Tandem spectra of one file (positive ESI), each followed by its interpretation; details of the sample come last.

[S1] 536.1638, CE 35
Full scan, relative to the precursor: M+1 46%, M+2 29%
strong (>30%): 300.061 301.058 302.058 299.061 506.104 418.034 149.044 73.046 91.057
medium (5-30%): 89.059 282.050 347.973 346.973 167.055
Not annotated. tR 1.6 min.

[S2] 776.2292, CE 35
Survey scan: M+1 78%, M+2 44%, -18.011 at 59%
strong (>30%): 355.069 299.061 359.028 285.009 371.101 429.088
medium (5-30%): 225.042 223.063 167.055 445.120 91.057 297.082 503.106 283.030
Reads as siloxane background ion. tR 1.7 min.

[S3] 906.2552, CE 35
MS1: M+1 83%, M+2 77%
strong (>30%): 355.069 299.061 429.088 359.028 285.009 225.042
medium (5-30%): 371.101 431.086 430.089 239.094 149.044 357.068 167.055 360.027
Reads as siloxane background ion. tR 1.7 min.

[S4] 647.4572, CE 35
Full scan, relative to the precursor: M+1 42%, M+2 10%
strong (>30%): 647.456 [precursor]
medium (5-30%): 347.176 [C20H28O3P+] 441.291 147.116 [C11H15+] 291.113 [C16H20O3P+] 235.051 [C12H12O3P+]
weak (<5%): 591.394 [C38H56O3P+ (loss of C4H8)] 385.229 189.163 [C14H21+] 403.239 [C24H36O3P+] 161.132 [C12H17+] 329.165 91.054 [C7H7+] 133.101 [C10H13+]
Tentatively Irgafos 168, CC(C)(C)c1ccc(OP(Oc2ccc(C(C)(C)C)cc2C(C)(C)C)Oc2ccc(C(C)(C)C)cc2C(C)(C)C)c(C(C)(C)C)c1 (C42H63O3P, [M+H]+). Likely class: Benzene and substituted derivatives. tR 1.7 min.
Structure candidates for C42H63O3P [M+H]+, most likely first: Irgafos 168, CC(C)(C)c1ccc(OP(Oc2ccc(C(C)(C)C)cc2C(C)(C)C)Oc2ccc(C(C)(C)C)cc2C(C)(C)C)c(C(C)(C)C)c1 0.62 | tris(3,5-ditert-butylphenyl) phosphite, CC(C)(C)c1cc(OP(Oc2cc(C(C)(C)C)cc(C(C)(C)C)c2)Oc2cc(C(C)(C)C)cc(C(C)(C)C)c2)cc(C(C)(C)C)c1 0.04 | not listed 0.34

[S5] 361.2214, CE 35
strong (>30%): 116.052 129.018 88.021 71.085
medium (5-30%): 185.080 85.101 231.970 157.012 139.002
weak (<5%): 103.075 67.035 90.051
Composition C18H33O7+; not identified further. The spectrum may be mixed. tR 1.7 min.

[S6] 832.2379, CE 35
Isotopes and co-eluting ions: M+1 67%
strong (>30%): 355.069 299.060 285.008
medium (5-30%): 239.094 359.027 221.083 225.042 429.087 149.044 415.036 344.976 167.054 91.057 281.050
No confident match or formula. tR 1.7 min.

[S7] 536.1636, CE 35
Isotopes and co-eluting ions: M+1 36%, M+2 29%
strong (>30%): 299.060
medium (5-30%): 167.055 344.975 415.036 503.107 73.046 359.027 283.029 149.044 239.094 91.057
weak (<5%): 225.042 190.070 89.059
Reads as siloxane background ion. tR 1.7 min.

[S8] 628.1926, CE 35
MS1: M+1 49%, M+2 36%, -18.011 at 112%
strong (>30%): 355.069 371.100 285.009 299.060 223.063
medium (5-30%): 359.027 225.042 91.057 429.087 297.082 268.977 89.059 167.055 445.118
Reads as siloxane background ion. tR 1.7 min.

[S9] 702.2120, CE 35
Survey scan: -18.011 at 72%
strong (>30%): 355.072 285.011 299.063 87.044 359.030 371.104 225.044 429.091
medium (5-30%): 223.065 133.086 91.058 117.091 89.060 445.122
Reads as siloxane background ion. tR 1.7 min.

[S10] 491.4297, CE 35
strong (>30%): 89.059 87.044 [C4H7O2+] 133.085
medium (5-30%): 71.085 [C5H11+] 85.101 [C6H13+] 177.111 69.985 434.447 362.188 248.825 474.313 200.767 398.230 154.143
Tentatively 2-[2-[2-[2-(2-octadecoxyethoxy)ethoxy]ethoxy]ethoxy]ethanol, CCCCCCCCCCCCCCCCCCOCCOCCOCCOCCOCCO or a related isomer (C28H58O6, [M+H]+). The spectrum may be mixed. tR 1.7 min.
Structure candidates for C28H58O6 [M+H]+, most likely first: 2-[2-[2-[2-(2-octadecoxyethoxy)ethoxy]ethoxy]ethoxy]ethanol, CCCCCCCCCCCCCCCCCCOCCOCCOCCOCCOCCO 0.60 | not listed 0.40

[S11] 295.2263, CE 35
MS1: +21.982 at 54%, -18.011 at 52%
strong (>30%): 57.070 [C4H9+] 81.070 [C6H9+] 95.085 [C7H11+] 93.070 [C7H9+] 151.111 [C10H15O+] 153.060 175.147 [C13H19+] 136.078 84.052 97.100 [C7H13+] 60.917 161.132 [C12H17+] 172.064 138.940
Ion formula probably C18H31O3+. tR 1.7 min.

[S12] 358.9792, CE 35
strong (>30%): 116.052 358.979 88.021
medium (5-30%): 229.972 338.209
Reads as aluminium adduct ion (AlC15H8O7S+). tR 1.8 min.

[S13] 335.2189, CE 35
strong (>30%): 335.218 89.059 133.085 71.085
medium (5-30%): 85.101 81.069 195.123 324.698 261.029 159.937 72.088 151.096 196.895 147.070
Not annotated. The spectrum may be mixed. tR 1.8 min.

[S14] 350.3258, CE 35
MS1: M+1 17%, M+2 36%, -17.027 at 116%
strong (>30%): 335.294 81.069 [C6H9+] 95.085 [C7H11+] 89.059 195.122 67.054 [C5H7+] 109.101 [C8H13+] 71.085 [C5H11+] 133.085
medium (5-30%): 69.069 [C5H9+] 85.101 [C6H13+] 317.283 123.116 [C9H15+] 83.085 [C6H11+]
Composition C19H44NO4+; not identified further. This ion alone may not settle the call. tR 1.8 min.

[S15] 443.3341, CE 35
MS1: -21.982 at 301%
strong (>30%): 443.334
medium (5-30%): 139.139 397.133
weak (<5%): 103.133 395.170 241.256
Ion formula probably C23H48NaO6+. This ion alone may not settle the call. tR 1.8 min.

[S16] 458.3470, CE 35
strong (>30%): 315.179 [C16H27O6+] 441.321 121.064 [C8H9O+] 89.059 133.085
medium (5-30%): 71.085 [C5H11+] 165.090 [C10H13O2+] 291.230 85.101 [C6H13+] 247.205 [C17H27O+] 209.117 [C12H17O3+] 193.097 156.862 79.054 [C6H7+]
Tentatively CCCCCCCCCc1ccc(OCCOCCOCCOCCOCCO)cc1 or a related isomer (C25H44O6, [M+NH4]+). tR 1.8 min.
Structure candidates for C25H44O6 [M+NH4]+, most likely first: CCCCCCC(C)(C)c1ccc(OCCOCCOCCOCCOCCO)cc1 0.28 | CCCCCCCCCc1ccc(OCCOCCOCCOCCOCCO)cc1 0.14 | not listed 0.58

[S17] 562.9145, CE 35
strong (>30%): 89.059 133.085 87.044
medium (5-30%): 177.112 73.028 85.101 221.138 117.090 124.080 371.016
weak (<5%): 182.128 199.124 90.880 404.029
Unassigned. The spectrum may be mixed. tR 1.8 min.

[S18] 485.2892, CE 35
strong (>30%): 133.101 [C10H13+] 89.059 133.085
medium (5-30%): 177.111 90.063 91.054 [C7H7+] 85.101 [C6H13+] 71.085 [C5H11+] 73.028 [C3H5O2+] 134.089 87.044 [C4H7O2+] 80.054 455.984 149.095 [C10H13O+]
Tentatively CCCc1ccc(C2OC(C(O)CO)C3OC(c4ccc(CCC)cc4)OC(CCC)C3O2)cc1 (C29H40O6, [M+H]+). tR 1.8 min.
Structure candidates for C29H40O6 [M+H]+, most likely first: CCCc1ccc(C2OC(C(O)CO)C3OC(c4ccc(CCC)cc4)OC(CCC)C3O2)cc1 0.65 | not listed 0.35

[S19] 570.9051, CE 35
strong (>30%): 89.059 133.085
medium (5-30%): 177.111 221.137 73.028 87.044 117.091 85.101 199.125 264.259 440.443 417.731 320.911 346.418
Not annotated. The spectrum may be mixed. tR 1.9 min.

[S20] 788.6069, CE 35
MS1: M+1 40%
strong (>30%): 133.085 [C6H13O3+] 89.059 [C4H9O2+] 177.111 [C8H17O4+] 773.574 87.044 [C4H7O2+]
medium (5-30%): 591.356 221.137 [C10H21O5+] 117.090 [C6H13O2+] 134.088 90.063 227.200 [C14H27O2+] 315.288 [C19H39O3+] 178.115 309.189 [C14H29O7+]
Tentatively CCCCCCCCCCCCCCCCOCCOCCOCCOCCOCCOCCOCCOCCOCCOCCOCCOCCO or a related isomer (C40H82O13, [M+NH4]+). Likely class: Organooxygen compounds. tR 1.9 min.
Structure candidates for C40H82O13 [M+NH4]+, most likely first: CCCCCCCCCCCCCCCCOCCOCCOCCOCCOCCOCCOCCOCCOCCOCCOCCOCCO 0.32 | CCCCCCCCC(CCCCCC)COCCOCCOCCOCCOCCOCCOCCOCCOCCOCCOCCOCCO 0.05 | CCCCCCCCCCCCC(CC)COCCOCCOCCOCCOCCOCCOCCOCCOCCOCCOCCOCCO 0.04 | not listed 0.59

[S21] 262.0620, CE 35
strong (>30%): 244.051 [C14H11ClNO+ (loss of H2O)] 167.072 [C12H9N+•] 202.041 [C12H9ClN+ (*C(c1ccc(Cl)cc1)c1ccccn1)]
medium (5-30%): 262.062 [precursor] 216.057 [C13H11ClN+ (loss of CH2O2)] 180.080 [C13H10N+ (loss of CH3ClO2)]
weak (<5%): 145.047 181.088 147.179 138.874 139.920 56.070
Likely 3-(4-chlorophenyl)-3-pyridin-2-ylpropanoic acid, O=C(O)CC(c1ccc(Cl)cc1)c1ccccn1 (C14H12ClNO2, [M+H]+). Likely class: Phenylpropanoic acids. tR 1.9 min.
Structure candidates for C14H12ClNO2 [M+H]+, most likely first: 3-(4-chlorophenyl)-3-pyridin-2-ylpropanoic acid, O=C(O)CC(c1ccc(Cl)cc1)c1ccccn1 0.79 | not listed 0.21

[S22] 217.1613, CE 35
strong (>30%): 217.161 [precursor] 77.005 [C2H5OS+] 69.070 [C5H9+] 57.070 [C4H9+] 97.101 [C7H13+]
medium (5-30%): 55.054 [C4H7+] 91.021 [C3H7OS+] 62.990 [CH3OS+] 83.085 [C6H11+] 85.101 [C6H13+] 73.010 [C3H5S+] 71.085 [C5H11+] 111.044 105.036 [C4H9OS+]
C12H25OS+; most likely C12H24OS as [M+H]+. No structure assigned. tR 1.9 min.
Structure candidates for C12H24OS [M+H]+, most likely first: CCCCCCCCCCCC=S=O (in silico) 0.10 | not listed 0.90

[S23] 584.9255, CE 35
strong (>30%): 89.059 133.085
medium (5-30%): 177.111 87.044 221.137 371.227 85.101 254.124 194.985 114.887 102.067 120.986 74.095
No annotation. The spectrum may be mixed. tR 1.9 min.

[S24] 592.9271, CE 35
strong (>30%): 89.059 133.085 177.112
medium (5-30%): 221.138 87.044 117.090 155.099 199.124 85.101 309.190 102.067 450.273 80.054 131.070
No confident match or formula. The spectrum may be mixed. tR 1.9 min.

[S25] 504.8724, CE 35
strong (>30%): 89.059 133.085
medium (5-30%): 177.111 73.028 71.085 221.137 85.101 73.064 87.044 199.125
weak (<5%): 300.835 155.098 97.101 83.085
Unassigned. The spectrum may be mixed. tR 1.9 min.

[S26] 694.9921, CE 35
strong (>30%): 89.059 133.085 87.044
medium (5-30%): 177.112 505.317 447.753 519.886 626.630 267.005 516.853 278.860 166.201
Not annotated. tR 1.9 min.

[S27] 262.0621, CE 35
strong (>30%): 244.051 [C14H11ClNO+ (loss of H2O)] 167.072 [C12H9N+•] 202.041 [C12H9ClN+ (*C(c1ccc(Cl)cc1)c1ccccn1)]
medium (5-30%): 262.062 [precursor] 216.057 [C13H11ClN+ (loss of CH2O2)]
weak (<5%): 180.080 [C13H10N+ (loss of CH3ClO2)] 181.088 221.220
Likely 3-(4-chlorophenyl)-3-pyridin-2-ylpropanoic acid, O=C(O)CC(c1ccc(Cl)cc1)c1ccccn1 (C14H12ClNO2, [M+H]+). tR 1.9 min.
Structure candidates for C14H12ClNO2 [M+H]+, most likely first: 3-(4-chlorophenyl)-3-pyridin-2-ylpropanoic acid, O=C(O)CC(c1ccc(Cl)cc1)c1ccccn1 0.79 | not listed 0.21

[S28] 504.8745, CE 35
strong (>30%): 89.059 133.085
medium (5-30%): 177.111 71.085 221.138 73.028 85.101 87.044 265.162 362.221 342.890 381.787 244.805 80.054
No confident match or formula. The spectrum may be mixed. tR 2.0 min.

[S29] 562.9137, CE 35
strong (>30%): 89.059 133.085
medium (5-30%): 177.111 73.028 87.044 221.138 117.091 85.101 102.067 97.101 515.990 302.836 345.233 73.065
Unknown. tR 2.0 min.

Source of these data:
Organism: Homo sapiens
Mass spectrometer: Obitrap ID-X Tribrid
Decomposition stage: Skeletonised
Material: tibial bone
Method: HILIC, positive ESI, metabolomics
Clinical group: deceased body donor
Time: 219 days post-mortem
Data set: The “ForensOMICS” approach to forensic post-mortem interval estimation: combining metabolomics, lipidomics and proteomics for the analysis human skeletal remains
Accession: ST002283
